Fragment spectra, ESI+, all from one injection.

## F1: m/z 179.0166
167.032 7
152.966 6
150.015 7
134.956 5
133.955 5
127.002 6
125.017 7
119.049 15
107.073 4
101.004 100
The ion is C4H12NaO2S2+. A better scan would help confirm this. (p = 0.91). RT = 2.8 min.
Peaks: 101.004 = C2H6NaOS+ (C2H6OS lost)

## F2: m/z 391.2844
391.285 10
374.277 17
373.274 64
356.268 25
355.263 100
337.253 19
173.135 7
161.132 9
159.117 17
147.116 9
[M+H-H2O]+ of C24H40O5; probably cholic acid, CC(CCC(=O)O)C1CCC2C3C(O)CC4CC(O)CCC4(C)C3CC(O)C12C or a near isomer. Likely class: Steroids and steroid derivatives. (p = 0.75). RT = 2.9 min.
Chance of each structure: cholic acid, CC(CCC(=O)O)C1CCC2C3C(O)CC4CC(O)CCC4(C)C3CC(O)C12C as [M+H-H2O]+: 18% | CC(CCC(=O)O)C1CCC2C3CCC4CC(O)CCC4(C)C34OC4CC12C as [M+H]+: 4% | 3beta-Hydroxy-11-oxo-5beta-cholan-24-oic Acid, CC(CCC(=O)O)C1CCC2C3CCC4CC(O)CCC4(C)C3C(=O)CC12C as [M+H]+: 4% | CC(CCC(=O)O)C1CCC2C3C(O)CC4CC(O)CCC4(C)C3C(O)CC12C as [M+H-H2O]+: 4% | 3alpha,12alpha,15alpha-Trihydroxy-5beta-cholan-24-oic Acid, CC(CCC(=O)O)C1CC(O)C2C3CCC4CC(O)CCC4(C)C3CC(O)C12C as [M+H-H2O]+: 4% | not listed: 66%
Peaks: 159.117 = C12H15+ | 161.132 = C12H17+ | 337.253 = C24H33O+ (3 H2O lost) | 355.263 = C24H35O2+ (2 H2O lost) | 373.274 = C24H37O3+ (H2O lost) | 391.285 = C24H39O4+ (precursor)

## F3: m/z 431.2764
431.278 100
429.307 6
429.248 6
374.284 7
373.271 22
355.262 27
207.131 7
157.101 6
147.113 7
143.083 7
The ion is C24H40NaO5+. RT = 3.0 min

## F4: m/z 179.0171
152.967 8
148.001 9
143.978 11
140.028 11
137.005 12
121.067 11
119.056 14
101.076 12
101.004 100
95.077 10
Best ion formula, uncertain: C4H12NaO2S2+. A better scan would help confirm this. (p = 0.81). RT = 3.1 min.
Peaks: 101.004 = C2H6NaOS+ (C2H6OS lost)

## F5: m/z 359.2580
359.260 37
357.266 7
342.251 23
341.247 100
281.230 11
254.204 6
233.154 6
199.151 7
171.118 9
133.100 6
[M+H-2H2O]+ of C23H38O5, probably Norcholic acid, CC(CC(=O)O)C1CCC2C3C(O)CC4CC(O)CCC4(C)C3CC(O)C12C. Likely class: Steroids and steroid derivatives. (p = 0.74). RT = 2.9 min.
Chance of each structure for C23H38O5 [M+H-2H2O]+: Norcholic acid, CC(CC(=O)O)C1CCC2C3C(O)CC4CC(O)CCC4(C)C3CC(O)C12C: 74% | Noravicholic acid, CC(CC(=O)O)C1C(O)CC2C3C(O)CC4CC(O)CCC4(C)C3CCC21C: 5% | not listed: 21%
Peaks: 171.118 = C13H15+ | 233.154 = C15H21O2+ | 341.247 = C23H33O2+ (H2O lost) | 359.260 = C23H35O3+ (precursor)

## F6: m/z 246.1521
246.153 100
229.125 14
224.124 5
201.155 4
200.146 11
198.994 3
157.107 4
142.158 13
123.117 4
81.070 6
C12H24NO2S+; most likely C12H23NO2S as [M+H]+. No structure assigned. RT = 2.9 min

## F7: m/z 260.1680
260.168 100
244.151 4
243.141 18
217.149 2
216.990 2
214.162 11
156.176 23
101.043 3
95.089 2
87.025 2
Best ion formula, uncertain: C13H26NO2S+. RT = 3.0 min

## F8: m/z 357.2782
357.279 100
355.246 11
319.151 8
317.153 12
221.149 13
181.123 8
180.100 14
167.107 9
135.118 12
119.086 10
Best ion formula, uncertain: C24H37O2+. RT = 3.3 min

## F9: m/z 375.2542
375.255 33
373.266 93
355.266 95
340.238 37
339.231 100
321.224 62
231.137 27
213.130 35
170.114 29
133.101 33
Best ion formula, uncertain: C23H35O4+. Much of the strong signal is not assigned to this ion. RT = 2.8 min

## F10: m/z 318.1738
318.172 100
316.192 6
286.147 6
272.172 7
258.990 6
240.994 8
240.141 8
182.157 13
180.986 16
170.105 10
Precursor loses CH4O to 286.147. RT = 2.8 min

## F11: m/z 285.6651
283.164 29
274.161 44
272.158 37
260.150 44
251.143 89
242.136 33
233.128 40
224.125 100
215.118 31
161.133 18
No confident match or formula. RT = 2.9 min

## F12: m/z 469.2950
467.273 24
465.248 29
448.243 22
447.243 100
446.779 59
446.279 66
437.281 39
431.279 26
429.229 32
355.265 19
Unassigned. RT = 3.0 min

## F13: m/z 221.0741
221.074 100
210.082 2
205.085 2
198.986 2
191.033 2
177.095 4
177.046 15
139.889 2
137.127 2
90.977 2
The ion is C11H13N2OS+. A better scan would help confirm this. RT = 2.8 min

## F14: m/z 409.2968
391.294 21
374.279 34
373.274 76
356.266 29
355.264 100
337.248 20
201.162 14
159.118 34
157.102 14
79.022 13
By mass alone: 157.102 C12H13+. RT = 3.0 min

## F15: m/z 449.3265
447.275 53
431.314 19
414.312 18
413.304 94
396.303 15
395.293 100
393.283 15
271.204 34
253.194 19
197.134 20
The ion is C27H45O5+. RT = 2.7 min

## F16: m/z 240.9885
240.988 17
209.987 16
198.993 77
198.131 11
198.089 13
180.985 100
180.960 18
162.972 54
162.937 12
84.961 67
Likely inorganic or metal-containing ion. (p = 0.80). RT = 3.3 min

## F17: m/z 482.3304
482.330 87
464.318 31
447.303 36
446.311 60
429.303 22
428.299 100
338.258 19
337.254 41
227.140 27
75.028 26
[M+H]+ of C27H47NO4S; a weak lead is CSCCNC(=O)CCC(C)C1CCC2C3C(O)CC4CC(O)CCC4(C)C3CC(O)C12C or something close to it. Likely class: Steroids and steroid derivatives. A better scan would help confirm this. (p = 0.52). RT = 3.2 min.
Chance of each structure for C27H47NO4S [M+H]+: CSCCNC(=O)CCC(C)C1CCC2C3C(O)CC4CC(O)CCC4(C)C3CC(O)C12C: 37% | CSCCNC(=O)CCC(C)C1CCC2C3C(O)C(O)C4CC(O)CCC4(C)C3CCC12C: 11% | not listed: 52%
Peaks: 337.254 = C24H33O+ | 428.299 = C27H42NOS+ (3 H2O lost) | 446.311 = C27H44NO2S+ (2 H2O lost) | 464.318 = C27H46NO3S+ (H2O lost) | 482.330 = C27H48NO4S+ (precursor)

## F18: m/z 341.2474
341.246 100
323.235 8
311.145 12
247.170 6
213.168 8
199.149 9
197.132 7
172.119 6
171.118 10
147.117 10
Best ion formula, uncertain: C23H33O2+. RT = 2.9 min

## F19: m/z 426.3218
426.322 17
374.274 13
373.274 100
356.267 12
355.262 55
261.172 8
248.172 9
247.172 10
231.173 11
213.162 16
[M+NH4]+ of C24H40O5; a weak lead is cholic acid, CC(CCC(=O)O)C1CCC2C3C(O)CC4CC(O)CCC4(C)C3CC(O)C12C or something close to it. RT = 3.1 min

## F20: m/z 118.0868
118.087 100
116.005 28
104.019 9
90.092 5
Best ion formula, uncertain: C5H12NO2+. A better scan would help confirm this. RT = 3.0 min

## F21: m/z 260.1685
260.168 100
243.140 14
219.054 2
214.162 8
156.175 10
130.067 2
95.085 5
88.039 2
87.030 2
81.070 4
C13H26NO2S+; most likely C13H25NO2S as [M+H]+. No structure assigned. A better scan would help confirm this. (p = 0.78). RT = 3.1 min.
Peaks: 81.070 = C6H9+ | 88.039 = C3H6NO2+ | 95.085 = C7H11+ | 156.175 = C10H22N+ | 214.162 = C12H24NS+ (CH2O2 lost) | 260.168 = C13H26NO2S+ (precursor)

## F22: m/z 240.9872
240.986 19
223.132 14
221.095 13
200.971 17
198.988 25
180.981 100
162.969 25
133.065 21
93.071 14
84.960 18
Likely inorganic or metal-containing ion. A better scan would help confirm this. (p = 0.78). RT = 2.8 min

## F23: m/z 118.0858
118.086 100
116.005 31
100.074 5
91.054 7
The ion is C5H12NO2+. A better scan would help confirm this. RT = 3.0 min

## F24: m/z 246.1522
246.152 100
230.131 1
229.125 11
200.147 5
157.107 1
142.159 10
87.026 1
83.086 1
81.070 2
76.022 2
[M+H]+ of C12H23NO2S; a weak lead is 2-octyl-1,3-thiazolidine-4-carboxylic acid, CCCCCCCCC1NC(C(=O)O)CS1 or something close to it. Likely class: Carboxylic acids and derivatives. (p = 0.52). RT = 2.8 min.
Chance of each structure for C12H23NO2S [M+H]+: 2-octyl-1,3-thiazolidine-4-carboxylic acid, CCCCCCCCC1NC(C(=O)O)CS1: 41% | not listed: 59%
Peaks: 76.022 = C2H6NS+ | 81.070 = C6H9+ | 83.086 = C6H11+ | 87.026 = C4H7S+ | 142.159 = C9H20N+ | 200.147 = C11H22NS+ (CH2O2 lost) | 229.125 = C12H21O2S+ (NH3 lost) | 246.152 = C12H24NO2S+ (precursor)

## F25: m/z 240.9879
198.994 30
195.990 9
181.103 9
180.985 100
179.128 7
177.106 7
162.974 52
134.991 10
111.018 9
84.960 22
Likely inorganic or metal-containing ion. (p = 0.80). RT = 3.2 min

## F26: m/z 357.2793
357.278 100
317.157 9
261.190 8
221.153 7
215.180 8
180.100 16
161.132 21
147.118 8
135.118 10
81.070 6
Best ion formula, uncertain: C24H37O2+. RT = 3.2 min

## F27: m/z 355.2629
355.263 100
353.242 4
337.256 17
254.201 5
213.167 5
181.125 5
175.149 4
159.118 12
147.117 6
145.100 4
The ion is C24H35O2+. Possibly formed in the source. RT = 2.9 min

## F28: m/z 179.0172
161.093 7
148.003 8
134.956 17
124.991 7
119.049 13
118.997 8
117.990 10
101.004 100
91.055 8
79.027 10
The ion is C4H12NaO2S2+. A better scan would help confirm this. (p = 0.91). RT = 2.8 min.
Peaks: 101.004 = C2H6NaOS+ (C2H6OS lost)

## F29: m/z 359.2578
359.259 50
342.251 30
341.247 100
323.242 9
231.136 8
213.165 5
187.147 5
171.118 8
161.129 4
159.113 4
C23H35O3+; most likely C23H34O3 as [M+H]+. No structure assigned. A better scan would help confirm this. (p = 0.75). RT = 2.9 min.
Peaks: 171.118 = C13H15+ | 213.165 = C16H21+ | 341.247 = C23H33O2+ (H2O lost) | 359.259 = C23H35O3+ (precursor)

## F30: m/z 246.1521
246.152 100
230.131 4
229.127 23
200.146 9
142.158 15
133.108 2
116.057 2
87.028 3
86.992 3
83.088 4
Best ion formula, uncertain: C12H24NO2S+. A better scan would help confirm this. RT = 2.8 min

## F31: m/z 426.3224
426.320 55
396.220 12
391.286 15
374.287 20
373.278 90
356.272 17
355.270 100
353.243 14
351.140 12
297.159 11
The ion is C24H44NO5+. RT = 3.1 min

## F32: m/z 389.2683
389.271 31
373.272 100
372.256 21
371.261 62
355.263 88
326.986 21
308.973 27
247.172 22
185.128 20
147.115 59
C24H37O4+; most likely C24H36O4 as [M+H]+. No structure assigned. RT = 2.8 min

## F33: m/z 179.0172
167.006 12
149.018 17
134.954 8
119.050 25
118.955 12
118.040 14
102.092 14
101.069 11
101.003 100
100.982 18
Best ion formula, uncertain: C4H12NaO2S2+. A better scan would help confirm this. RT = 3.1 min

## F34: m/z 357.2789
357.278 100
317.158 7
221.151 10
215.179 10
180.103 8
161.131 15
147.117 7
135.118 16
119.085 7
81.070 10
The ion is C24H37O2+. RT = 3.2 min

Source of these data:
Organism or sample type: Mus musculus
Acquired on: maXis
Dataset: CalTech murine model autism study
Keywords: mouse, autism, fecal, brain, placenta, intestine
